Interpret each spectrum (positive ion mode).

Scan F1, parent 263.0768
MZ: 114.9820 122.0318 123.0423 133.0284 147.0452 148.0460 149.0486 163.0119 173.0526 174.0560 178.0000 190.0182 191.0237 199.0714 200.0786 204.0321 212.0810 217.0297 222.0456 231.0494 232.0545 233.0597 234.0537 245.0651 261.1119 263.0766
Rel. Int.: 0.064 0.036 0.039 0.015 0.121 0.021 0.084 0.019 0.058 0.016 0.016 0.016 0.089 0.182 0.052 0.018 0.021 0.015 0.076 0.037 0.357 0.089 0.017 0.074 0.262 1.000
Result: Precursor loses H2O to 245.0651, CH4O to 231.0494. Elutes at 0.6 min.

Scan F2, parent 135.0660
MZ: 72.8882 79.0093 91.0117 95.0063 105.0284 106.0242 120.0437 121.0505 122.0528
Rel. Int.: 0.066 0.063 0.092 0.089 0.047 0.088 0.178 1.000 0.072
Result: Tentative composition C6H7N4+. Elutes at 0.8 min.
Fragment ions: m/z 120.0437 C5H4N4+• | m/z 121.0505 C5H5N4+ (CH2 lost)

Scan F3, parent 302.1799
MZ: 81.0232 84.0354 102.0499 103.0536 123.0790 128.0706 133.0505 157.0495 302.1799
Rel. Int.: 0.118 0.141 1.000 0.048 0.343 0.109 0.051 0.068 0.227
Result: Low-mass fragments fit 128.0706 C6H10NO2+. Elutes at 0.9 min.

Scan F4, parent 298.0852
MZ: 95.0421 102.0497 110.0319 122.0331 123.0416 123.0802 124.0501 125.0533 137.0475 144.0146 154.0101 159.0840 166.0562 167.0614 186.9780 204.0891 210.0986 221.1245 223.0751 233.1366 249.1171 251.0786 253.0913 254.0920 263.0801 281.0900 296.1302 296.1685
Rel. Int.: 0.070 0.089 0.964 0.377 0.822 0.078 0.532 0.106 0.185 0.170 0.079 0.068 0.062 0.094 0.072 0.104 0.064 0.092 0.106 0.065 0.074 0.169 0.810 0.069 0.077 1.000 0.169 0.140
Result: Low-mass fragments fit 124.0501 C5H6N3O+, 123.0802 C8H11O+. Elutes at 0.9 min.

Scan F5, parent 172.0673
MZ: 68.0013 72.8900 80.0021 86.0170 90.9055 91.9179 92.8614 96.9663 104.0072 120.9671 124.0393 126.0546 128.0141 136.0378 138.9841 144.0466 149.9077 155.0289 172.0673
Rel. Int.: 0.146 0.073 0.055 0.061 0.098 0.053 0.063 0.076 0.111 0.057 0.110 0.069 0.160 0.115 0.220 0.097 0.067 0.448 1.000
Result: Not annotated. Elutes at 1.0 min.

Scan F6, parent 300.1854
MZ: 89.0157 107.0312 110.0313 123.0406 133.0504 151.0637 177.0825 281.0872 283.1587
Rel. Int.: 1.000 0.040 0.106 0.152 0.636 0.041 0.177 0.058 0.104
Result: Precursor loses NH3 to 283.1587. Elutes at 2.1 min.

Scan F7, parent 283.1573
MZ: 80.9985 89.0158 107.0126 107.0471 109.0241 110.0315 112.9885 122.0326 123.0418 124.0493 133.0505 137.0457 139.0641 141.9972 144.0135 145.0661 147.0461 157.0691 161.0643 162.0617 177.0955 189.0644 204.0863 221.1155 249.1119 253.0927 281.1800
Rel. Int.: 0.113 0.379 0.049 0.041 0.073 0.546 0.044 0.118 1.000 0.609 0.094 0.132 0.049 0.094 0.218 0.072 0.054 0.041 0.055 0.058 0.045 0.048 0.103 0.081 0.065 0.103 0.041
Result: Low-mass fragments fit 137.0457 C5H5N4O+. Elutes at 2.2 min.

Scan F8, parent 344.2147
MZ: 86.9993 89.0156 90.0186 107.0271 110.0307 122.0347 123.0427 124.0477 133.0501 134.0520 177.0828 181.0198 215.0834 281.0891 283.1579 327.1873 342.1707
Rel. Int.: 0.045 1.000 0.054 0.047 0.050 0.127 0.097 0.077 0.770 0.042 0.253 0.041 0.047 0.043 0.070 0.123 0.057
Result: Precursor loses NH3 to 327.1873. Low-mass fragments fit 122.0347 C5H4N3O+. Elutes at 2.2 min.

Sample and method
Mass spectrometer: impact HD
Preparation in this study: Cells dried and extracted with methanol; supernatants extracted by C18 solid phase extraction and eluted with methanol. UPLC Kinetex C18 column, Bruker Maxis Impact Q-TOF, ESI positive mode.
Sample metadata: extract: methanol; C18 solid phase extraction; run type: medium control; material: culture supernatant (exometabolome)
Data set: Pseudo-nitzschia multistriata
